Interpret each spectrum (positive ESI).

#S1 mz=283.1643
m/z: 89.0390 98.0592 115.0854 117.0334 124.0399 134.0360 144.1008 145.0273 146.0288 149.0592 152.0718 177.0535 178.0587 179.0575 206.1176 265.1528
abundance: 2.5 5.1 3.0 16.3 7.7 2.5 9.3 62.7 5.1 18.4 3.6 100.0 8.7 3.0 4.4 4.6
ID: Tentative formulas, best first: C14H23N2O4+ (67% of fragment height). The first would be C14H22N2O4 as [M+H]+. If C14H23N2O4+: main product ions: 149.0592 C9H9O2+, 145.0273 C9H5O2+, 117.0334 C8H5O+. Eluted at 0.4 min.

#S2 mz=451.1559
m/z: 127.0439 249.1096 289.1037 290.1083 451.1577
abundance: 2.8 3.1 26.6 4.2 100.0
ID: Assigned ions: 289.1037 C14H18NaO5+, 249.1096 C12H18NaO4+. Ion formula probably C20H28NaO10+. Estimated probability 0.90. Eluted at 3.5 min.

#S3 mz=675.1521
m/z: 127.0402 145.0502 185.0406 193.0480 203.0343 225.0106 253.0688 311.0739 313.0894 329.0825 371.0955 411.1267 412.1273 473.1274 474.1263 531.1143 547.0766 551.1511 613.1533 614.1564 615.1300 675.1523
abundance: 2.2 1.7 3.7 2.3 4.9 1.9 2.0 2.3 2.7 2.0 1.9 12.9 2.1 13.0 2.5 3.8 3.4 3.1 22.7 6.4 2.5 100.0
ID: Main product ions: 613.1533 C28H30NaO14+, 531.1143 C25H23O13+, 203.0343 C11H7O4+, 185.0406 C6H10NaO5+. Likely formula C29H32O17 ([M+Na]+, ion C29H32NaO17+). Estimated probability 0.87. Eluted at 4.3 min.

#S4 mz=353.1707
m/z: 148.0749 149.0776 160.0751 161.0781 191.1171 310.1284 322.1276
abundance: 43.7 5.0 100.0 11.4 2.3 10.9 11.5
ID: Main product ions: 160.0751 C10H10NO+, 148.0749 C9H10NO+. [M+H]+ of C17H24N2O6; a weak lead is CNCCc1c[nH]c2ccc(OC3OC(CO)C(O)C(O)C3O)cc12 or something close to it. Likely class: Organooxygen compounds. Estimated probability 0.64. Eluted at 0.4 min.
Chance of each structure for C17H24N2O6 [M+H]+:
CNCCc1c[nH]c2ccc(OC3OC(CO)C(O)C(O)C3O)cc12 0.64
CNCCc1c[nH]c2cc(OC3OC(CO)C(O)C(O)C3O)ccc12 (in silico) 0.03
something else 0.33

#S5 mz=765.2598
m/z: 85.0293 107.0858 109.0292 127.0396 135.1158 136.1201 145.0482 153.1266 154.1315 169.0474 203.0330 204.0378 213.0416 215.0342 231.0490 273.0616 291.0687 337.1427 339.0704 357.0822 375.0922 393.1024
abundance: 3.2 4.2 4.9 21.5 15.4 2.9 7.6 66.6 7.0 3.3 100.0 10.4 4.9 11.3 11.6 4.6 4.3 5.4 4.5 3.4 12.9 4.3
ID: Assigned ions: 203.0330 C11H7O4+, 153.1266 C10H17O+, 135.1158 C10H15+. Ion formula probably C36H45O18+. Estimated probability 0.54. Eluted at 5.3 min.

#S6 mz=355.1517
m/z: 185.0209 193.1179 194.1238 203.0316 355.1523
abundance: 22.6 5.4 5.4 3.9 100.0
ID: [M+Na]+ of C19H24O5; best candidate, uncertain: Marmin, CC(=CCOc1ccc2ccc(=O)oc2c1)CCC(O)C(C)(C)O. Another ion of the same compound would help confirm this. Estimated probability 0.58. Eluted at 5.2 min.

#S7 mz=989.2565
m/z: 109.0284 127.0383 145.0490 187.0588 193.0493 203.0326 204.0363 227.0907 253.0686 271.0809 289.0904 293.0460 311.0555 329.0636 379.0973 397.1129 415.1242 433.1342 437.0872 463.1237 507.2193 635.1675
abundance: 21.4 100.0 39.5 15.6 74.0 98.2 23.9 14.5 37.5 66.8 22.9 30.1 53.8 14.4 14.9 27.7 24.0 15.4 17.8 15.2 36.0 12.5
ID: Low-mass fragments fit 109.0284 C6H5O2+. Eluted at 4.6 min.

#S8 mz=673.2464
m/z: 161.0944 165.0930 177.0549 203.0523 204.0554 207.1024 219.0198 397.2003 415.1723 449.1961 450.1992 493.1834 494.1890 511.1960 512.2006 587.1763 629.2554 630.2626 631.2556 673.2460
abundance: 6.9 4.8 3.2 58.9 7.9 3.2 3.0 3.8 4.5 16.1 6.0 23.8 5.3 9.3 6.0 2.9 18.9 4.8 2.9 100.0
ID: Fragment formulas: 493.1834 C26H30NaO8+, 203.0523 C6H12NaO6+. [M+Na]+ of C32H42O14; a weak lead is CC1(C)OC2CC(=O)OCC23C1CC(=O)C1(C)C3CCC(C)(C(OC2OC(CO)C(O)C(O)C2O)c2ccoc2)C12OC2C(=O)O or something close to it. Likely class: Prenol lipids. Estimated probability 0.55. Eluted at 3.7 min.
Chance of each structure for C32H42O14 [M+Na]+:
CC1(C)OC2CC(=O)OCC23C1CC(=O)C1(C)C3CCC(C)(C(OC2OC(CO)C(O)C(O)C2O)c2ccoc2)C12OC2C(=O)O 0.55
Ichangin 4-glucoside, CC(C)(O)C1CC(=O)C2(C)C(CCC3(C)C(c4ccoc4)OC(=O)C4OC432)C12COC(=O)CC2OC1OC(CO)C(O)C(O)C1O 0.05
something else 0.40

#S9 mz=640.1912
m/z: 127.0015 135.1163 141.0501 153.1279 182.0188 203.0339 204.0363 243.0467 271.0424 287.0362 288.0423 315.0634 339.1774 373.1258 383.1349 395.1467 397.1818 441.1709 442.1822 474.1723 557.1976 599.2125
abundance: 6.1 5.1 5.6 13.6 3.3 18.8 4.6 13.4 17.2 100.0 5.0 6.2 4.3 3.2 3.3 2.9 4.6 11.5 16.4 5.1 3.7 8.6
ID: Low-mass fragments fit 135.1163 C10H15+, 127.0015 C5H3O4+. Eluted at 5.2 min.

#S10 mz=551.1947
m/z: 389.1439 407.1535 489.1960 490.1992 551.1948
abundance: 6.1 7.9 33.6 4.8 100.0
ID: Ion formula probably C21H36NaO15+. This scan alone may not settle the call. Eluted at 3.0 min.

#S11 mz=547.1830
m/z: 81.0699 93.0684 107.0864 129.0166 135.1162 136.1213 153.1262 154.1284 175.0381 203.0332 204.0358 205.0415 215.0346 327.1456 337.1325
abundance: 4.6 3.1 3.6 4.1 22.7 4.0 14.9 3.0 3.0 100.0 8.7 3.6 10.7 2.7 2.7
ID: Fragment formulas: 203.0332 C11H7O4+, 153.1262 C10H17O+, 135.1162 C10H15+, 81.0699 C6H9+. [M+H]+ of C27H30O12; best candidate, uncertain: CC(=CCOc1c2ccoc2cc2oc(=O)ccc12)CCC(OC(=O)CC(O)(CC(=O)O)C(=O)O)C(C)(C)O. Estimated probability 0.65. Eluted at 5.3 min.
Chance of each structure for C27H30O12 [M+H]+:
CC(=CCOc1c2ccoc2cc2oc(=O)ccc12)CCC(OC(=O)CC(O)(CC(=O)O)C(=O)O)C(C)(C)O 0.65
something else 0.35

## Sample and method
Source given for the study: food metagenome
Acquired on: maXis
Extract: ethanol-water
Method: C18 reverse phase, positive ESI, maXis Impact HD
Material: food
Project: GFOP - Food - Plate1-26;28
Accession: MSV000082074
